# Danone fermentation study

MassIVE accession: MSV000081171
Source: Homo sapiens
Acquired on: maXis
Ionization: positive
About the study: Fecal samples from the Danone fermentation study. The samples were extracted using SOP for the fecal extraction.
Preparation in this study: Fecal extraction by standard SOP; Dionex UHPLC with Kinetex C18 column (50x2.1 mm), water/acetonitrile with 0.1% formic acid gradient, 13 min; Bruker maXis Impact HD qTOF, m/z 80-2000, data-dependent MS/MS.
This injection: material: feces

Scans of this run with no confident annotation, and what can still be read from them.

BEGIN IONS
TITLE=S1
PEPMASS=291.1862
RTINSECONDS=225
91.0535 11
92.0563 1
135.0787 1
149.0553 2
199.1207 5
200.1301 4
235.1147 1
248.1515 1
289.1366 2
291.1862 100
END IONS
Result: Ion C20H23N2+, likely [M+H]+ of C20H22N2; structure open. Confidence 0.80.
Chance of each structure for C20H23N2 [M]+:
1,3-dibenzyl-2,4,5-trimethyl-1H-imidazol-3-ium, Cc1c(C)[n+](Cc2ccccc2)c(C)n1Cc1ccccc1, p=14%
something else, p=86%
Annotated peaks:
91.0535 = C7H7+
200.1301 = C13H16N2+•
291.1862 = C20H23N2+ (precursor)

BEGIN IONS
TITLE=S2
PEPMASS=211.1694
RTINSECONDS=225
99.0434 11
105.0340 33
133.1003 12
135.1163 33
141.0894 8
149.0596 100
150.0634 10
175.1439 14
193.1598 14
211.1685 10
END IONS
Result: The ion is C13H23O2+. A better scan would help confirm this. Much of the strong signal is not assigned to this ion.

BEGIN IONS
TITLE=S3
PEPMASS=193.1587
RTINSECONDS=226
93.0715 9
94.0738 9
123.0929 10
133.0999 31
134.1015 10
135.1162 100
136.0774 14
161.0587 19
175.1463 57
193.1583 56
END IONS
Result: The ion is C13H21O+. A better scan would help confirm this.

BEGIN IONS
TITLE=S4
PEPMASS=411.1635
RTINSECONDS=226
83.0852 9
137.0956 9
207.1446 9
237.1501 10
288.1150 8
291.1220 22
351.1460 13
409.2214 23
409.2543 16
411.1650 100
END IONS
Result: Small ions: 83.0852 C6H11+.

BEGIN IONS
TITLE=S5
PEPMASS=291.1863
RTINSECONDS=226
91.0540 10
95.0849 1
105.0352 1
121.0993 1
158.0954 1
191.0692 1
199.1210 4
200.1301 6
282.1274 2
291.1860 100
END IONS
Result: Tentative composition C20H23N2+. Confidence 0.66.
Annotated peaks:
91.0540 = C7H7+
95.0849 = C7H11+ (C13H12N2 lost)
158.0954 = C11H12N+ (C9H11N lost)
200.1301 = C13H16N2+•
291.1860 = C20H23N2+ (precursor)

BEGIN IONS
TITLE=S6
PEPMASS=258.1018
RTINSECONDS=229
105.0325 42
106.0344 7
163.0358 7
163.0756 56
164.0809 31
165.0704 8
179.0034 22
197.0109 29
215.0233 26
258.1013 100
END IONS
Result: Probably not a sample metabolite as such: calcium adduct ion, CaC10H20NO4+. Confidence 0.52.

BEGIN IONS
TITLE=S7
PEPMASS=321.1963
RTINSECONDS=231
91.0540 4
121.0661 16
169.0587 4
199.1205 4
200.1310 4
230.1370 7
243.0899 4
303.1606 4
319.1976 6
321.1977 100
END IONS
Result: Tentative composition C21H25N2O+.

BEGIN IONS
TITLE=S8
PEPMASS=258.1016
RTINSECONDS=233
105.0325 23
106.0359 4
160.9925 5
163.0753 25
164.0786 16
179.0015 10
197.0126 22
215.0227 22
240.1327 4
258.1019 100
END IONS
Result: Probably not a sample metabolite as such: calcium adduct ion, CaC10H20NO4+. Confidence 0.52.

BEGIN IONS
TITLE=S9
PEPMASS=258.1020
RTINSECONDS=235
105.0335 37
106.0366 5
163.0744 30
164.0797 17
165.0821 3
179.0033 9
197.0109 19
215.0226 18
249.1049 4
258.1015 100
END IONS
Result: Probably not a sample metabolite as such: calcium adduct ion, CaC10H20NO4+. Confidence 0.52.

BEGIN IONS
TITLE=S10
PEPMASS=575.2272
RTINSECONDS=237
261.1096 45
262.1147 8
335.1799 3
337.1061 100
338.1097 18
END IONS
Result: Tentative composition C31H36NaO9+. Confidence 0.60.
Annotated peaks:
261.1096 = C13H18NaO4+
337.1061 = C20H17O5+

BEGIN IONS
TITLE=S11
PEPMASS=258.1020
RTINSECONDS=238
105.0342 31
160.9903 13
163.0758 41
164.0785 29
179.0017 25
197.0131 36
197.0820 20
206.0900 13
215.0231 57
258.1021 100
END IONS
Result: Probably not a sample metabolite as such: calcium adduct ion, CaC10H20NO4+. Confidence 0.52.

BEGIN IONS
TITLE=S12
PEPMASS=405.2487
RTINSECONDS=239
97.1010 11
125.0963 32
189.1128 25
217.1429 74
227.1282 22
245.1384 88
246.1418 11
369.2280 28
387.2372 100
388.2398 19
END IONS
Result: Tentative composition C20H37O8+.
Annotated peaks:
97.1010 = C7H13+
125.0963 = C8H13O+
189.1128 = C9H17O4+
217.1429 = C11H21O4+ (C9H16O4 lost)
227.1282 = C12H19O4+ (C8H18O4 lost)
245.1384 = C12H21O5+ (C8H16O3 lost)
369.2280 = C20H33O6+ (2 H2O lost)
387.2372 = C20H35O7+ (H2O lost)

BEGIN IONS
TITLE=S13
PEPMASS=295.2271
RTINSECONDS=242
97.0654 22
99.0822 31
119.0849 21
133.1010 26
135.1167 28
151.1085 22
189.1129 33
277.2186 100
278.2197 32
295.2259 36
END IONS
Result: The ion is C18H31O3+.

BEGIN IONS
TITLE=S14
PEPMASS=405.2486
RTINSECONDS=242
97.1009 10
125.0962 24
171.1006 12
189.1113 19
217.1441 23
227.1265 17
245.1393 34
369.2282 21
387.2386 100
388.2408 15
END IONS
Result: Tentative composition C20H37O8+.
Annotated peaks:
97.1009 = C7H13+
125.0962 = C8H13O+
171.1006 = C9H15O3+
189.1113 = C9H17O4+
217.1441 = C11H21O4+ (C9H16O4 lost)
227.1265 = C12H19O4+ (C8H18O4 lost)
369.2282 = C20H33O6+ (2 H2O lost)
387.2386 = C20H35O7+ (H2O lost)

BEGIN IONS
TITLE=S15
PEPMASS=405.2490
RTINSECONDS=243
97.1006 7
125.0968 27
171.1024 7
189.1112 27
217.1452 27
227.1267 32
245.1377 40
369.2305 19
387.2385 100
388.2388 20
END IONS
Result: Tentative composition C20H37O8+.
Annotated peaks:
97.1006 = C7H13+
125.0968 = C8H13O+
189.1112 = C9H17O4+
227.1267 = C12H19O4+ (C8H18O4 lost)
245.1377 = C12H21O5+ (C8H16O3 lost)
387.2385 = C20H35O7+ (H2O lost)
